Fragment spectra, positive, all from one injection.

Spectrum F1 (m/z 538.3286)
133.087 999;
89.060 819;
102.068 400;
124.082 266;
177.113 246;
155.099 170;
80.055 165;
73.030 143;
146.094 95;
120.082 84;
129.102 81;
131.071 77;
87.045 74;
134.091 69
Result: Low-mass fragments fit 133.087 C6H13O3+, 131.071 C6H11O3+, 89.060 C4H9O2+, 87.045 C4H7O2+. Commonly read as 133.087 (polyethylene glycol unit), 89.060 (polyethylene glycol unit), though other structures fit. No confident formula. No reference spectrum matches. It comes off at 4.0 min.

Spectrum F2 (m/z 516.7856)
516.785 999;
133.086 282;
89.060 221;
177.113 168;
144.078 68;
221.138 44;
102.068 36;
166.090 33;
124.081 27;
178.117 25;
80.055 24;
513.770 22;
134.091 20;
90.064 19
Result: Low-mass fragments fit 133.086 C6H13O3+, 89.060 C4H9O2+. Commonly read as 133.086 (polyethylene glycol unit), 89.060 (polyethylene glycol unit), though other structures fit. No confident formula. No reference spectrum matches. It comes off at 4.0 min.

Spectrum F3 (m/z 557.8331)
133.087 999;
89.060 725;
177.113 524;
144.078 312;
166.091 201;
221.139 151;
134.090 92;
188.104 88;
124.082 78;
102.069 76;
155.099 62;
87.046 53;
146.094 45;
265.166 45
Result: Low-mass fragments fit 133.087 C6H13O3+, 89.060 C4H9O2+. Commonly read as 133.087 (polyethylene glycol unit), 89.060 (polyethylene glycol unit), though other structures fit. No confident formula. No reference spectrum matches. It comes off at 4.0 min.

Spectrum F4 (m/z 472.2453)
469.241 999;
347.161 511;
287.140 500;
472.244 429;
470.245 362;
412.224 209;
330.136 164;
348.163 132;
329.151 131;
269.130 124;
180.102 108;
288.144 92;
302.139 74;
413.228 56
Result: Ion C25H34N3O6+, likely [M+H]+ of C25H33N3O6; structure open. Likely class: Tetrapyrroles and derivatives. A better scan would help confirm this. (p = 0.85). It comes off at 4.3 min.
Annotated peaks: m/z 472.244 C25H34N3O6+ precursor; m/z 412.224 C23H30N3O4+ (C2H4O2 lost); m/z 347.161 C18H23N2O5+; m/z 330.136 C18H20NO5+; m/z 329.151 C18H21N2O4+; m/z 302.139 C17H20NO4+; m/z 287.140 C16H19N2O3+; m/z 269.130 C16H17N2O2+; m/z 180.102 C10H14NO2+

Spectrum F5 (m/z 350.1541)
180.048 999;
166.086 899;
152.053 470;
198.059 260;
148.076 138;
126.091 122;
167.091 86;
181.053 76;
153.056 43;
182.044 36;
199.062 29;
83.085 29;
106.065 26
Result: Tentative formulas, best first: C17H24N3O3S+ (score 0.74, explains 81%). If right, neutral C17H23N3O3S, [M+H]+. Under C17H24N3O3S+: main product ions: 198.059 C9H12NO2S+, 180.048 C9H10NOS+, 166.086 C9H12NO2+, 152.053 C8H10NS+, 148.076 C9H10NO+, 126.091 C7H12NO+. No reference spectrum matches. It comes off at 4.4 min.

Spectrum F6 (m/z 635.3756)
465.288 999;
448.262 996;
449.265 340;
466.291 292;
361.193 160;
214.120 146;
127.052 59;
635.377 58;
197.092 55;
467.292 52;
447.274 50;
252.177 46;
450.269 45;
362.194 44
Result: [M+H]+ of C35H50N6O3S, probably CC(C)c1nc(CN(C)C(=O)NC(CCN2CCOCC2)C(=O)NC(CCC(N)Cc2ccccc2)Cc2ccccc2)cs1. (p = 0.77). It comes off at 4.3 min.
Annotated peaks: m/z 635.377 C35H51N6O3S+ precursor; m/z 465.288 C27H37N4O3+; m/z 448.262 C27H34N3O3+; m/z 447.274 C30H39OS+; m/z 361.193 C23H25N2O2+; m/z 252.177 C18H22N+; m/z 214.120 C9H16N3O3+; m/z 197.092 C9H13N2O3+
Chance of each structure for C35H50N6O3S [M+H]+: 0.77 CC(C)c1nc(CN(C)C(=O)NC(CCN2CCOCC2)C(=O)NC(CCC(N)Cc2ccccc2)Cc2ccccc2)cs1; 0.23 none of these

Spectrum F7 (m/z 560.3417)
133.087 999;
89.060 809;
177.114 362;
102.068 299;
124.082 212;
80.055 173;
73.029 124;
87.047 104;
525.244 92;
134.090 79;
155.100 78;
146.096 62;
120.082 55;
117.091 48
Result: Low-mass fragments fit 133.087 C6H13O3+, 120.082 C8H10N+, 89.060 C4H9O2+, 73.029 C3H5O2+. Commonly read as 133.087 (polyethylene glycol unit), 89.060 (polyethylene glycol unit), though other structures fit. No confident formula. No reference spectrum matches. It comes off at 4.1 min.

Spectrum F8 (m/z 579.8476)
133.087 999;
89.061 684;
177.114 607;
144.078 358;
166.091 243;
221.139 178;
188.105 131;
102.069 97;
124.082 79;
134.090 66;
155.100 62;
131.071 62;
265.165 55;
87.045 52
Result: Low-mass fragments fit 133.087 C6H13O3+, 131.071 C6H11O3+, 89.061 C4H9O2+, 87.045 C4H7O2+. Commonly read as 133.087 (polyethylene glycol unit), 89.061 (polyethylene glycol unit), though other structures fit. No confident formula. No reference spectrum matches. It comes off at 4.1 min.

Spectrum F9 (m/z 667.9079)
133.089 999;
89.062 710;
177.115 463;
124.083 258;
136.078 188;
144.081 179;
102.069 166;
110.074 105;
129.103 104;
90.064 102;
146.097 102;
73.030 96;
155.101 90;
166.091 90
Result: Low-mass fragments fit 146.097 C10H12N+, 144.081 C10H10N+, 129.103 C6H13N2O+. No confident formula. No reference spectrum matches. It comes off at 4.2 min.

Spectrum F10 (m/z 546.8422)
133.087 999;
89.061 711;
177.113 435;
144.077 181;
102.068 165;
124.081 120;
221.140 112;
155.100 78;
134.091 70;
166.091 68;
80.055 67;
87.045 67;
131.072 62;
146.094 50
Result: Low-mass fragments fit 144.077 C5H10N3O2+, 133.087 C6H13O3+, 89.061 C4H9O2+, 87.045 C4H7O2+. Commonly read as 133.087 (polyethylene glycol unit), 89.061 (polyethylene glycol unit), though other structures fit. No confident formula. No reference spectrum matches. It comes off at 4.0 min.

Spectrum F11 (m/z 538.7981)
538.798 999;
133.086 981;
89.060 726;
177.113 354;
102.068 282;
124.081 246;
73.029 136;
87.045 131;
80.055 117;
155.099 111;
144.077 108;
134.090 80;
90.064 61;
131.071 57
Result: Low-mass fragments fit 144.077 C5H10N3O2+, 133.086 C6H13O3+, 131.071 C6H11O3+, 89.060 C4H9O2+, 87.045 C4H7O2+, 73.029 C3H5O2+. Commonly read as 133.086 (polyethylene glycol unit), 89.060 (polyethylene glycol unit), though other structures fit. No confident formula. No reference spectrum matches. It comes off at 4.0 min.

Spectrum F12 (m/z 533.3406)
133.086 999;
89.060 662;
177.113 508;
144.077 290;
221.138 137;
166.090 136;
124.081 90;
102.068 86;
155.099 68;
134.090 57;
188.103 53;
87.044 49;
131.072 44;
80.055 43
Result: Low-mass fragments fit 144.077 C5H10N3O2+, 89.060 C4H9O2+. Commonly read as 89.060 (polyethylene glycol unit), though other structures fit. No confident formula. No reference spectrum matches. It comes off at 4.0 min.

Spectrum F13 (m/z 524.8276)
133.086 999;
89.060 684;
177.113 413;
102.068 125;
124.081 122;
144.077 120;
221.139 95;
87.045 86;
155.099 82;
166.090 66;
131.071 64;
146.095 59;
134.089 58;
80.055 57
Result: Low-mass fragments fit 144.077 C5H10N3O2+, 131.071 C6H11O3+, 89.060 C4H9O2+, 87.045 C4H7O2+. Commonly read as 89.060 (polyethylene glycol unit), though other structures fit. No confident formula. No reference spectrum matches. It comes off at 4.0 min.

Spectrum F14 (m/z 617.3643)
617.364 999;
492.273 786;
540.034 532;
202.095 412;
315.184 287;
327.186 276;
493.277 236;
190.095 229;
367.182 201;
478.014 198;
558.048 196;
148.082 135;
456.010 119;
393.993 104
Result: Tentative composition C35H49N6O2S+. This ion alone may not settle the call. It comes off at 4.2 min.

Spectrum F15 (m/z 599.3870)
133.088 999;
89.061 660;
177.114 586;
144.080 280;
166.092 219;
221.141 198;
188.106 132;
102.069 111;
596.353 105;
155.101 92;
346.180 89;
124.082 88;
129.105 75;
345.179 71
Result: Low-mass fragments fit 89.061 C4H9O2+. Commonly read as 89.061 (polyethylene glycol unit), though other structures fit. No confident formula. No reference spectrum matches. It comes off at 4.1 min.

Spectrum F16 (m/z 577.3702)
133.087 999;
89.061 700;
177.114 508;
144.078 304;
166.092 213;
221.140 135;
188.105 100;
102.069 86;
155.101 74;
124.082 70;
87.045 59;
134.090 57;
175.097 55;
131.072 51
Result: Low-mass fragments fit 133.087 C6H13O3+, 89.061 C4H9O2+, 87.045 C4H7O2+. Commonly read as 133.087 (polyethylene glycol unit), 89.061 (polyethylene glycol unit), though other structures fit. No confident formula. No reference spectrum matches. It comes off at 4.1 min.

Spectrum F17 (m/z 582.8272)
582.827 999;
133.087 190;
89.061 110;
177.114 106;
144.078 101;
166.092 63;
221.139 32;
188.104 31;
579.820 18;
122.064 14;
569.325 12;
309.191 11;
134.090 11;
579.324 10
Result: Low-mass fragments fit 133.087 C6H13O3+, 89.061 C4H9O2+. Commonly read as 133.087 (polyethylene glycol unit), 89.061 (polyethylene glycol unit), though other structures fit. No confident formula. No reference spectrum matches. It comes off at 4.1 min.

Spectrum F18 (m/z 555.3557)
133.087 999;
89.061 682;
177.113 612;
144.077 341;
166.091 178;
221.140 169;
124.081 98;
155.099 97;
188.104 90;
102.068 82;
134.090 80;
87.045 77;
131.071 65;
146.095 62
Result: Low-mass fragments fit 133.087 C6H13O3+, 131.071 C6H11O3+, 89.061 C4H9O2+, 87.045 C4H7O2+. Commonly read as 133.087 (polyethylene glycol unit), 89.061 (polyethylene glycol unit), though other structures fit. No confident formula. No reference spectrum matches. It comes off at 4.0 min.

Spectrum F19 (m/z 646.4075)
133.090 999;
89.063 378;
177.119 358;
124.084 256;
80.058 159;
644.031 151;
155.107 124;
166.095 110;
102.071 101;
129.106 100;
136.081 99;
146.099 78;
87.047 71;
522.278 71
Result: Low-mass fragments fit 155.107 C9H15O2+. No confident formula. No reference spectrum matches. It comes off at 4.2 min.

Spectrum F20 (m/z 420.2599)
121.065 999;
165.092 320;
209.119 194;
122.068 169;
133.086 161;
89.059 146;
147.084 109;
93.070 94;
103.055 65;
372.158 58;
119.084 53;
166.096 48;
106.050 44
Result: [M+NH4]+ of C20H34O8, probably OCCOCCOCCOCCOCCOCCOCCOc1ccccc1. (p = 0.76). It comes off at 4.3 min.
Annotated peaks: m/z 209.119 C12H17O3+; m/z 165.092 C10H13O2+; m/z 133.086 C6H13O3+; m/z 121.065 C8H9O+; m/z 103.055 C8H7+; m/z 93.070 C7H9+; m/z 89.059 C4H9O2+
Chance of each structure for C20H34O8 [M+NH4]+: 0.76 OCCOCCOCCOCCOCCOCCOCCOc1ccccc1; 0.24 none of these

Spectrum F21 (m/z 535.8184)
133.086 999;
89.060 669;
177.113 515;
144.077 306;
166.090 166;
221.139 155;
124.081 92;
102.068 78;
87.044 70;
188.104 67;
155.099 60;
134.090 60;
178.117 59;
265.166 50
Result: Low-mass fragments fit 144.077 C5H10N3O2+, 89.060 C4H9O2+, 87.044 C4H7O2+. Commonly read as 89.060 (polyethylene glycol unit), though other structures fit. No confident formula. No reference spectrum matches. It comes off at 4.0 min.

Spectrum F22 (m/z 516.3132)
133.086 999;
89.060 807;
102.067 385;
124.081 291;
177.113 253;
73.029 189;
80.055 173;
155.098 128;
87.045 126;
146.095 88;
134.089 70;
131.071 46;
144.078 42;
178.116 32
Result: Low-mass fragments fit 133.086 C6H13O3+, 89.060 C4H9O2+, 87.045 C4H7O2+, 73.029 C3H5O2+. Commonly read as 133.086 (polyethylene glycol unit), 89.060 (polyethylene glycol unit), though other structures fit. No confident formula. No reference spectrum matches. It comes off at 4.0 min.

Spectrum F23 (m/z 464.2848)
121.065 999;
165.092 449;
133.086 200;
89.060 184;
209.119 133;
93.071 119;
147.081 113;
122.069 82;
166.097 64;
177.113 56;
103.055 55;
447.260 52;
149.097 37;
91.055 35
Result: Tentatively OCCOCCOCCOCCOCCOCCOCCOCCOc1ccccc1 (C22H38O9, [M+NH4]+). Likely class: Phenol ethers. (p = 0.65). It comes off at 4.4 min.
Annotated peaks: m/z 447.260 C22H39O9+ (NH3 lost); m/z 209.119 C12H17O3+; m/z 177.113 C8H17O4+; m/z 165.092 C10H13O2+; m/z 147.081 C10H11O+; m/z 133.086 C6H13O3+; m/z 121.065 C8H9O+; m/z 103.055 C8H7+; m/z 93.071 C7H9+; m/z 89.060 C4H9O2+
Chance of each structure for C22H38O9 [M+NH4]+: 0.65 OCCOCCOCCOCCOCCOCCOCCOCCOc1ccccc1; 0.35 none of these

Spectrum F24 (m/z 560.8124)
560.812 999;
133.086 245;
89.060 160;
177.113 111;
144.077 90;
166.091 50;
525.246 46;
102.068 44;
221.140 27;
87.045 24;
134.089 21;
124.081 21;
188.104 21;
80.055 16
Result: Low-mass fragments fit 144.077 C5H10N3O2+, 133.086 C6H13O3+, 89.060 C4H9O2+, 87.045 C4H7O2+. Commonly read as 133.086 (polyethylene glycol unit), 89.060 (polyethylene glycol unit), though other structures fit. No confident formula. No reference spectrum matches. It comes off at 4.0 min.

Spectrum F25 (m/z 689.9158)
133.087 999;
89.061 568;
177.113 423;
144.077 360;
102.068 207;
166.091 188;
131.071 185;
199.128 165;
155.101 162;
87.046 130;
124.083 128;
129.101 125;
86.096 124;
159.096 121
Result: Low-mass fragments fit 144.077 C5H10N3O2+, 131.071 C6H11O3+. No confident formula. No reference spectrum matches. It comes off at 4.3 min.

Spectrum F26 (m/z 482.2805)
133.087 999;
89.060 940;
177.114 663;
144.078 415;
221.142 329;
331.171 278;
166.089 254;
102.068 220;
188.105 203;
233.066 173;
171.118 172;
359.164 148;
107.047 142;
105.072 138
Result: Low-mass fragments fit 171.118 C13H15+, 133.087 C6H13O3+, 89.060 C4H9O2+. Commonly read as 133.087 (polyethylene glycol unit), 89.060 (polyethylene glycol unit), though other structures fit. No confident formula. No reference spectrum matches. It comes off at 4.3 min.

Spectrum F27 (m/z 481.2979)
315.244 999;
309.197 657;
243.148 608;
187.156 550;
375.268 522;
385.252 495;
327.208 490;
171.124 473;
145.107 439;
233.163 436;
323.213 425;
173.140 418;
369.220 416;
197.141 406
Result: Low-mass fragments fit 173.140 C7H17N4O+, 171.124 C7H15N4O+. No confident formula. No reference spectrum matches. It comes off at 4.1 min.

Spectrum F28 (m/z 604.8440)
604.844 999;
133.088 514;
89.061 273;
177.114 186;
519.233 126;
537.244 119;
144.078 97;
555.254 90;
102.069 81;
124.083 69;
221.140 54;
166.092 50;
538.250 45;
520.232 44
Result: No confident formula. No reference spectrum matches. It comes off at 4.1 min.

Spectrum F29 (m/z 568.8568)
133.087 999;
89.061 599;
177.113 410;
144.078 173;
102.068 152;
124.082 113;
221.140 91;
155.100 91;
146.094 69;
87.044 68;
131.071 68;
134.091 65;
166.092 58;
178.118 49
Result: Low-mass fragments fit 133.087 C6H13O3+, 131.071 C6H11O3+, 87.044 C4H7O2+. Commonly read as 133.087 (polyethylene glycol unit), though other structures fit. No confident formula. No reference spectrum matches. It comes off at 4.1 min.

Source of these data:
Organism: Homo sapiens
Acquired on: maXis
Preparation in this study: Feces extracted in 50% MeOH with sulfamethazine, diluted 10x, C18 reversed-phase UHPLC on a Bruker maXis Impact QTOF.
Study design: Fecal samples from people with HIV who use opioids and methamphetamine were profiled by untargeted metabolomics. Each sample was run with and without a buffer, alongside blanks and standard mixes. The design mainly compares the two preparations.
Treatment: with buffer
Material: feces
Extract: 50% methanol
Method: C18 RP-UHPLC, Bruker maXis Impact
Clinical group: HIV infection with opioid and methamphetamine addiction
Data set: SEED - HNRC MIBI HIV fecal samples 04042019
